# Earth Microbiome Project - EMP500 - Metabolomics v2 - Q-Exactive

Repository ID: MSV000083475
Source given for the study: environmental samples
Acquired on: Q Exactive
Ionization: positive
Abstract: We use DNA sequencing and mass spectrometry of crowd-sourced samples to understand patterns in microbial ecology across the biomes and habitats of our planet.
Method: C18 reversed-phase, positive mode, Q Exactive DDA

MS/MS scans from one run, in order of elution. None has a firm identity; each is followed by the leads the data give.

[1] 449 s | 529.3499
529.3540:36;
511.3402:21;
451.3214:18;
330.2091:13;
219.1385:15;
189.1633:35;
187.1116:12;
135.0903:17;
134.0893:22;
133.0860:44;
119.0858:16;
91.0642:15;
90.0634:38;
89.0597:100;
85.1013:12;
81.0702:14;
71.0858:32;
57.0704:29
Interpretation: Mass differences fit H2O to 511.3402. Small ions: 133.0860 C6H13O3+, 119.0858 C9H11+, 89.0597 C4H9O2+, 85.1013 C6H13+, 81.0702 C6H9+, 71.0858 C5H11+, 57.0704 C4H9+.

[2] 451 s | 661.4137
661.4137:100 "precursor";
589.3577:18;
548.3259:6;
476.2752:32 "C25H38N3O6+ (loss of C8H20NNaO2)";
462.2575:13 "C22H37N3NaO6+ (loss of C11H21NO2)";
430.2660:7;
416.3450:5 "C31H44+•";
377.2041:28;
363.1886:5;
349.2089:8;
335.1930:10;
277.1513:10;
263.1365:12 "C12H20N2NaO3+";
222.1098:34 "C10H17NNaO3+";
154.0837:8 "C6H13NNaO2+";
150.0527:20 "C6H9NNaO2+";
95.0856:5 "C7H11+";
76.0098:4
Interpretation: C33H58N4NaO8+; most likely C33H58N4O8 as [M+Na]+. No structure assigned. Class: Peptidomimetics. (p = 0.85).
Candidates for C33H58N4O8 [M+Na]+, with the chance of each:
  Sporidesmolide-I, CC(C)CC1N=C(O)C(C(C)C)N=C(O)C(C(C)C)OC(=O)C(CC(C)C)N(C)C(=O)C(C(C)C)N=C(O)C(C(C)C)OC1=O 16%
  CC(C)CC1NC(=O)C(C(C)C)NC(=O)CC(C)COC(=O)C(CC(C)C)N(C)C(=O)C(C(C)C)NC(=O)C(C(C)C)OC1=O 14%
  something else 70%

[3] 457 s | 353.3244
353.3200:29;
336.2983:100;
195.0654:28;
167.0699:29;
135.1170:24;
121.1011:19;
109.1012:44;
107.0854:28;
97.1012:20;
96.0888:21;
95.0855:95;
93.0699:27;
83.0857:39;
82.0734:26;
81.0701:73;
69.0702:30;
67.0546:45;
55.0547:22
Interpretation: Best ion formula, uncertain: C22H42NO2+. What was isolated is the M+1 isotope of that ion. (p = 0.80)

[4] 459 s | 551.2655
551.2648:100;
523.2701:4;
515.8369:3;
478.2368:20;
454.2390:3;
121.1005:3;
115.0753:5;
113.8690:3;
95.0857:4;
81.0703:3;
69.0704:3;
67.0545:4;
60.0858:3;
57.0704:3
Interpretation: Mass differences fit CO to 523.2701. Small ions: 115.0753 C6H11O2+, 95.0857 C7H11+, 81.0703 C6H9+, 67.0545 C5H7+, 57.0704 C4H9+. Candidate ion formulas, none certain: C33H35N4O4+ (score 0.15, explains 68%).

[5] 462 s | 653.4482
653.4431:7 "precursor";
625.4551:7 "C33H61N4O7+ (loss of CO)";
341.2435:13 "C18H33N2O4+";
327.2270:4 "C17H31N2O4+";
313.2493:15 "C17H33N2O3+";
299.2326:5 "C16H31N2O3+";
285.2177:8 "C15H29N2O3+";
228.1601:13 "C12H22NO3+";
214.1434:3;
154.1589:3;
146.1177:6 "C7H16NO2+";
100.1121:100 "C6H14N+";
86.0965:23 "C5H12N+"
Interpretation: [M+H]+ of C34H60N4O8; a weak lead is Sporidesmolide II, CCC(C)C1N=C(O)C(C(C)C)OC(=O)C(CC(C)C)N(C)C(=O)C(C(C)C)N=C(O)C(C(C)C)OC(=O)C(CC(C)C)N=C1O or something close to it. Class: Peptidomimetics. (p = 0.61).
Candidates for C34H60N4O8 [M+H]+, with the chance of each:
  Sporidesmolide II, CCC(C)C1N=C(O)C(C(C)C)OC(=O)C(CC(C)C)N(C)C(=O)C(C(C)C)N=C(O)C(C(C)C)OC(=O)C(CC(C)C)N=C1O 61%
  CC(C)CC1NC(=O)C(C(C)C)NC(=O)C(C(C)C)OC(=O)C(CC(C)C)N(C)C(=O)C(C(C)C)NC(=O)C(CC(C)C)OC1=O 8%
  something else 31%

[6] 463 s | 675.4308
675.4307:100 "precursor";
603.3763:11;
572.7324:6;
568.8040:6;
508.9977:7;
476.2744:11;
449.2628:8 "C22H38N2NaO6+";
430.2808:6 "C22H40NO7+";
377.2043:18 "C18H30N2NaO5+";
278.1873:6 "C18H25NNa+";
277.1533:12;
236.1249:9;
222.1087:14 "C7H16N3O5+";
150.0526:15 "C6H9NNaO2+";
97.1013:7 "C7H13+";
95.0855:7 "C7H11+";
91.8647:7;
81.0699:7 "C6H9+"
Interpretation: C34H60N4NaO8+; most likely C34H60N4O8 as [M+Na]+. No structure assigned. Class: Peptidomimetics. This ion alone may not settle the call. (p = 0.86)

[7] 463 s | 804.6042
285.2779:4;
177.1120:12 "C8H17O4+";
133.0858:44 "C6H13O3+";
117.0910:8 "C6H13O2+";
107.0696:3;
97.1014:4 "C7H13+";
89.0597:100 "C4H9O2+";
87.0441:10 "C4H7O2+";
85.1014:16 "C6H13+";
73.0651:9 "C4H9O+";
71.0859:23 "C5H11+";
57.0704:28 "C4H9+"
Interpretation: [M+NH4]+ of C40H82O14; a weak lead is CCCCCCCCCCCCCCOCCOCCOCCOCCOCCOCCOCCOCCOCCOCCOCCOCCOCCO or something close to it. (p = 0.52).
Candidates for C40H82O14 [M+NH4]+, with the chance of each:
  CCCCCCCCCCCCCCOCCOCCOCCOCCOCCOCCOCCOCCOCCOCCOCCOCCOCCO 52%
  something else 48%

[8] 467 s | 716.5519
285.2775:3;
177.1121:19 "C8H17O4+";
133.0860:52 "C6H13O3+";
131.0704:3;
117.0910:9 "C6H13O2+";
107.0703:4;
99.1168:4;
97.1013:6 "C7H13+";
89.0598:100 "C4H9O2+";
87.0442:9 "C4H7O2+";
85.1013:15 "C6H13+";
83.0858:5 "C6H11+";
73.0651:9 "C4H9O+";
71.0859:23 "C5H11+";
69.0703:4;
57.0704:21 "C4H9+"
Interpretation: [M+NH4]+ of C36H74O12; a weak lead is CCCCCCCCCCCCCCOCCOCCOCCOCCOCCOCCOCCOCCOCCOCCOCCO or something close to it. Class: Organooxygen compounds. (p = 0.56).
Candidates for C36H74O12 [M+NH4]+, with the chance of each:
  CCCCCCCCCCCCCCOCCOCCOCCOCCOCCOCCOCCOCCOCCOCCOCCO 56%
  something else 44%

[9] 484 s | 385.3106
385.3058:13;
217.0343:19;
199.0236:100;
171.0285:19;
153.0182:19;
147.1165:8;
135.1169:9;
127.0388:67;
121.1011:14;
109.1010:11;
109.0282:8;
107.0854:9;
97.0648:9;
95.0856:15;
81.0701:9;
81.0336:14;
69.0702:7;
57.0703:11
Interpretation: Best ion formula, uncertain: C26H41O2+. A better scan would help confirm this. Some main peaks are unassigned, so the spectrum may be mixed.

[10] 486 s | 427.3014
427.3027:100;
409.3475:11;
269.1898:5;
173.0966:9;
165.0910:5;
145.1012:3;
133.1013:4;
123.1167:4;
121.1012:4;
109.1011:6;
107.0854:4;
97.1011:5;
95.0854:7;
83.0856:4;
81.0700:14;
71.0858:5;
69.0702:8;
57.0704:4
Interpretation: Small ions: 165.0910 C10H13O2+, 145.1012 C11H13+, 133.1013 C10H13+, 123.1167 C9H15+, 121.1012 C9H13+, 109.1011 C8H13+, 107.0854 C8H11+, 97.1011 C7H13+, 95.0854 C7H11+, 83.0856 C6H11+, 81.0700 C6H9+, 71.0858 C5H11+, 69.0702 C5H9+, 57.0704 C4H9+.

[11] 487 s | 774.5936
728.9426:4;
683.3582:5;
299.2927:4;
219.1387:4 "C14H19O2+";
177.1123:13 "C8H17O4+";
134.9039:4;
133.0860:54 "C6H13O3+";
117.0910:9 "C6H13O2+";
107.0702:5 "C4H11O3+";
105.9499:4;
89.0597:100 "C4H9O2+";
87.0443:5 "C4H7O2+";
85.1014:20 "C6H13+";
73.0650:8 "C4H9O+";
71.0858:25 "C5H11+";
69.0702:6 "C5H9+";
57.0705:25 "C4H9+"
Interpretation: C39H84NO13+; most likely C39H80O13 as [M+NH4]+. No structure assigned. (p = 0.77).
Candidates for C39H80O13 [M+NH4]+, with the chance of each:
  CCCCCCCCCCCCCCCOCCOCCOCCOCCOCCOCCOCCOCCOCCOCCOCCOCCO 8%
  CCCCCCCCCCCCCOCC(C)OCC(C)OCCOCCOCCOCCOCCOCCOCCOCCOCCOCCO (in silico) 3%
  CCCCCCCCCCCCOCC(C)OCC(C)OCC(C)OCCOCCOCCOCCOCCOCCOCCOCCOCCO (in silico) 3%
  something else 86%

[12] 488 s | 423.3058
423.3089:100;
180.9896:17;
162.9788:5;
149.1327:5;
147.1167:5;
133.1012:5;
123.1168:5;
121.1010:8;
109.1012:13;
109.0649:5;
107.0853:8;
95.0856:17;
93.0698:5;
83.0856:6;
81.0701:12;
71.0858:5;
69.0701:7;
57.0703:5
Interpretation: Small ions: 149.1327 C11H17+, 147.1167 C11H15+, 133.1012 C10H13+, 123.1168 C9H15+, 121.1010 C9H13+, 109.1012 C8H13+, 109.0649 C7H9O+, 107.0853 C8H11+, 95.0856 C7H11+, 93.0698 C7H9+, 83.0856 C6H11+, 81.0701 C6H9+, 71.0858 C5H11+, 69.0701 C5H9+, 57.0703 C4H9+.

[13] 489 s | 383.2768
383.2767:100 "precursor";
239.2371:4 "C16H31O+ (loss of C4H9NaO4)";
169.0126:5;
147.1165:3 "C11H15+";
137.1321:4 "C10H17+";
127.0750:10 "C7H11O2+";
123.1166:3 "C9H15+";
109.1011:8 "C8H13+";
109.0647:15 "C7H9O+";
97.1012:4 "C7H13+";
95.0855:10 "C7H11+";
85.1012:5 "C6H13+";
83.0856:6 "C6H11+";
81.0701:21 "C6H9+";
71.0858:7 "C5H11+";
69.0703:3 "C5H9+";
67.0544:4 "C5H7+";
57.0704:13 "C4H9+"
Interpretation: Best ion formula, uncertain: C20H40NaO5+. This ion alone may not settle the call. (p = 0.82)

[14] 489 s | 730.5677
256.9375:3;
227.1277:9 "C12H19O4+";
189.1119:3;
177.1116:17 "C8H17O4+";
133.0858:50 "C6H13O3+";
125.0956:5 "C8H13O+";
117.0913:7 "C6H13O2+";
97.1011:6 "C7H13+";
89.0598:100 "C4H9O2+";
87.0443:9 "C4H7O2+";
85.1013:16 "C6H13+";
83.0858:8 "C6H11+";
81.0701:4;
73.0651:9 "C4H9O+";
71.0858:28 "C5H11+";
69.0701:5 "C5H9+";
57.0703:26 "C4H9+"
Interpretation: [M+NH4]+ of C37H76O12; a weak lead is CCCCCCCCCCCCCCCOCCOCCOCCOCCOCCOCCOCCOCCOCCOCCOCCO or something close to it. Class: Organooxygen compounds. (p = 0.53).
Candidates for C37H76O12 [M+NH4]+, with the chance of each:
  CCCCCCCCCCCCCCCOCCOCCOCCOCCOCCOCCOCCOCCOCCOCCOCCO 33%
  something else 67%

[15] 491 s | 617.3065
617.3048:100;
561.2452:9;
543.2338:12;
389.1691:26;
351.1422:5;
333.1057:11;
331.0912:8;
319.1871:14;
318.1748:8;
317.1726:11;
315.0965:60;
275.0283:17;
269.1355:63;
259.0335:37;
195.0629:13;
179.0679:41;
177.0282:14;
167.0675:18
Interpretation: Mass differences fit C4H8 to 561.2452.

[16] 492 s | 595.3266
409.1264:9 "C16H26O10P+ (loss of C12H26O)";
353.0631:4 "C12H18O10P+";
311.1234:5;
237.0518:13 "C8H14O6P+";
229.1431:4;
198.9996:6 "C4H8O7P+";
180.9895:100 "C4H6O6P+";
173.0814:6 "C8H13O4+";
162.9790:22 "C4H4O5P+";
155.0706:11 "C8H11O3+";
152.9946:18 "C3H6O5P+";
145.0858:5 "C7H13O3+";
117.0182:11 "C4H5O4+";
99.0076:69 "C4H3O3+";
98.9841:9 "H4O4P+";
89.0233:40 "C3H5O3+";
71.0131:7 "C3H3O2+";
57.0703:27 "C4H9+"
Interpretation: Best ion formula, uncertain: C28H52O11P+. (p = 0.65)

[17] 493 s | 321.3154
321.3149:100 "precursor";
303.3048:47 "C22H39+ (loss of H2O)";
149.1324:20 "C11H17+ (loss of C11H24O)";
135.1167:30 "C10H15+ (loss of C12H26O)";
123.1169:23 "C9H15+ (loss of C13H26O)";
121.1011:34 "C9H13+";
111.1168:30 "C8H15+";
109.1012:46 "C8H13+";
97.1012:53 "C7H13+";
95.0855:62 "C7H11+";
93.0699:16 "C7H9+";
83.0856:67 "C6H11+";
81.0700:62 "C6H9+";
71.0859:22 "C5H11+";
69.0702:61 "C5H9+";
67.0546:30 "C5H7+";
57.0704:28 "C4H9+";
55.0547:28 "C4H7+"
Interpretation: C22H41O+; most likely C22H42O2 as [M+H-H2O]+. No structure assigned. Class: Fatty Acyls. (p = 0.86)

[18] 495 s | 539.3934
539.3922:100 "precursor";
284.2665:90;
283.2631:66 "C18H35O2+";
181.1222:10 "C11H17O2+";
163.1119:10 "C11H15O+";
135.1163:9 "C10H15+";
133.0856:6;
111.0441:10 "C6H7O2+";
109.1010:8 "C8H13+";
101.0597:19 "C5H9O2+";
95.0854:14 "C7H11+";
93.0695:7 "C7H9+";
85.1011:7 "C6H13+";
83.0856:8 "C6H11+";
81.0701:11 "C6H9+";
71.0858:12 "C5H11+";
67.0546:8 "C5H7+";
57.0703:11 "C4H9+"
Interpretation: Best ion formula, uncertain: C31H55O7+. A better scan would help confirm this. (p = 0.87)

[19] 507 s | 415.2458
415.2443:100 "precursor";
309.2785:19;
227.1277:14 "C12H19O4+ (loss of C11H17NaO)";
189.1120:35 "C9H17O4+";
153.0905:8 "C9H13O2+";
143.1069:6 "C8H15O2+";
135.1169:7 "C10H15+";
125.0961:48 "C8H13O+";
119.0854:57 "C9H11+";
107.0855:14 "C8H11+";
97.1012:45 "C7H13+";
95.0856:9 "C7H11+";
93.0697:6 "C7H9+";
83.0855:18 "C6H11+";
81.0701:11 "C6H9+";
69.0703:6 "C5H9+";
67.0548:6 "C5H7+";
55.0547:14 "C4H7+"
Interpretation: Best ion formula, uncertain: C23H36NaO5+. This ion alone may not settle the call. (p = 0.59)

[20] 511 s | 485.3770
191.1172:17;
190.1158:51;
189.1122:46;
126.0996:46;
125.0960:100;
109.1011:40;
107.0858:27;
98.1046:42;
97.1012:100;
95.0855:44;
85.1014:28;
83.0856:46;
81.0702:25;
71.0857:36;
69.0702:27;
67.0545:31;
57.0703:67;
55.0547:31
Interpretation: Candidate ion formulas, none certain: C35H49O+ (score 0.54, explains 69%); C27H53N2O3S+ (score 0.46, explains 72%). Assuming C35H49O+: assigned ions: 125.0960 C8H13O+, 109.1011 C8H13+, 107.0858 C8H11+, 97.1012 C7H13+, 95.0855 C7H11+, 85.1014 C6H13+, 83.0856 C6H11+, 81.0702 C6H9+, 71.0857 C5H11+, 69.0702 C5H9+, 67.0545 C5H7+, 57.0703 C4H9+, 55.0547 C4H7+.

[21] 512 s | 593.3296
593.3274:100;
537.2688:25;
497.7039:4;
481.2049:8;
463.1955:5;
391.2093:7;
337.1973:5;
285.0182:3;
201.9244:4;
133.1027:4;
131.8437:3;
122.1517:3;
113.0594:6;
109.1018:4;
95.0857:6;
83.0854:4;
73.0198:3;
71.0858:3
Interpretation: Composition C30H50NaO10+; not identified further. A better scan would help confirm this.

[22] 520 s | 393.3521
393.3519:100 "precursor";
253.1952:9 "C19H25+ (loss of C10H20)";
211.1479:8 "C16H19+ (loss of C13H26)";
197.1319:9 "C15H17+ (loss of C14H28)";
171.1166:11 "C13H15+";
159.1171:19 "C12H15+";
157.1014:52 "C12H13+";
145.1011:14 "C11H13+";
123.1166:9 "C9H15+";
121.1014:8 "C9H13+";
109.1011:14 "C8H13+";
107.0854:10 "C8H11+";
97.1014:11 "C7H13+";
95.0855:20 "C7H11+";
83.0856:8 "C6H11+";
81.0701:25 "C6H9+";
69.0702:18 "C5H9+";
57.0703:10 "C4H9+"
Interpretation: Best ion formula, uncertain: C29H45+. This ion alone may not settle the call. (p = 0.88)

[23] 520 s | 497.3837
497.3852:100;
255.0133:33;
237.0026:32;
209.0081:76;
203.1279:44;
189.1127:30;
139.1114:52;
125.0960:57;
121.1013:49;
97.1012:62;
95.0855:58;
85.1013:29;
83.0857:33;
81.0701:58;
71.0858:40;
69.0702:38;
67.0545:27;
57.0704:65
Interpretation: Small ions: 139.1114 C9H15O+, 125.0960 C8H13O+, 121.1013 C9H13+, 97.1012 C7H13+, 95.0855 C7H11+, 85.1013 C6H13+, 83.0857 C6H11+, 81.0701 C6H9+, 71.0858 C5H11+, 69.0702 C5H9+, 67.0545 C5H7+, 57.0704 C4H9+.

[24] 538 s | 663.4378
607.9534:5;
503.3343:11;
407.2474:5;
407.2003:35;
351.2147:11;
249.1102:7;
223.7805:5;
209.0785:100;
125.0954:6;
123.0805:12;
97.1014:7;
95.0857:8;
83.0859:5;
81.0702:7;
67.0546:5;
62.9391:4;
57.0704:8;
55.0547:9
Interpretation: Small ions: 123.0805 C8H11O+, 97.1014 C7H13+, 95.0857 C7H11+, 81.0702 C6H9+, 67.0546 C5H7+, 55.0547 C4H7+.

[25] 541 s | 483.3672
483.3656:100 "precursor";
227.1275:18 "C12H19O4+";
189.1120:54 "C9H17O4+";
135.0804:10 "C9H11O+";
125.0961:85 "C8H13O+";
111.0804:19 "C7H11O+";
109.1013:19 "C8H13+";
107.0857:17 "C8H11+";
97.1012:86 "C7H13+";
95.0855:45 "C7H11+";
85.1012:20 "C6H13+";
83.0857:40 "C6H11+";
81.0701:40 "C6H9+";
71.0858:38 "C5H11+";
69.0701:12 "C5H9+";
67.0545:17 "C5H7+";
57.0704:46 "C4H9+";
55.0546:28 "C4H7+"
Interpretation: Best ion formula, uncertain: C28H51O6+. This ion alone may not settle the call. (p = 0.60)
